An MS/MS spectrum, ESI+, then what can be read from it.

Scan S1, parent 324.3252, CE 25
{324.3253, 100.0} (C21H42NO+ precursor);
{265.2524, 4.2} (C18H33O+);
{301.2311, 1.9};
{307.2625, 1.7};
{81.0787, 1.0};
{95.0856, 1.0} (C7H11+);
{81.0843, 0.9};
{81.0703, 0.8} (C6H9+);
{109.1008, 0.7} (C8H13+)
-> Best ion formula, uncertain: C21H42NO+. Estimated probability 0.70. Retention time: 107 s.

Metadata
Source: Mus musculus
MS platform: Thermo Q Exactive Plus Orbitrap
Treatment: 24 h fasting then N-acetylcysteine
Method: positive mode, reversed phase C18
Time: 3 h NAC
Genotype: wild type
Material: liver
Sample: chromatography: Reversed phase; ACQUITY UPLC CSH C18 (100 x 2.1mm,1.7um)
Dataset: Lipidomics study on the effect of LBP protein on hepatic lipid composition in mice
